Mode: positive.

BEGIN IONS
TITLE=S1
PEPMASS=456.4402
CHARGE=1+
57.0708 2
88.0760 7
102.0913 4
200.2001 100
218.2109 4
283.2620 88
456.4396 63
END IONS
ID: Tentative formulas, best first: C28H58NO3+ 0.88. If right, neutral C28H57NO3, [M+H]+. Under C28H58NO3+: assigned ions: 283.2620 C18H35O2+, 218.2109 C12H28NO2+, 200.2001 C12H26NO+, 102.0913 C5H12NO+, 88.0760 C4H10NO+. tR 75.9 min.

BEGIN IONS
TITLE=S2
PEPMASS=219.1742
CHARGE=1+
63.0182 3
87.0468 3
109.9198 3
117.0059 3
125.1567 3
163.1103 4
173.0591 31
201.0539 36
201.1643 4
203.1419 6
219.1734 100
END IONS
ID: Tentative composition C15H23O+. tR 75.8 min.

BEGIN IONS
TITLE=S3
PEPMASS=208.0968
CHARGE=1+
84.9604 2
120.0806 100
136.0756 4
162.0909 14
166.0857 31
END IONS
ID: Likely N-acetylphenylalanine, CC(=O)NC(Cc1ccccc1)C(=O)O or a close isomer (C11H13NO3, [M+H]+). Likely class: Carboxylic acids and derivatives. tR 75.8 min.
Assigned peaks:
- m/z 120.0806 C8H10N+ loss of C3H4O3
- m/z 162.0909 C10H12NO+ loss of CH2O2
- m/z 166.0857 C9H12NO2+ loss of C2H2O
Candidates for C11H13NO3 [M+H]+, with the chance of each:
- N-acetylphenylalanine, CC(=O)NC(Cc1ccccc1)C(=O)O: 0.46
- other: 0.54

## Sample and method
Organism or sample type: Streptomyces coelicolor
Acquired on: Diones UltiMate 3000
Preparation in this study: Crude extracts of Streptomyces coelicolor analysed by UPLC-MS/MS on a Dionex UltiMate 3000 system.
Dataset: Streptomyces data August 2019
MassIVE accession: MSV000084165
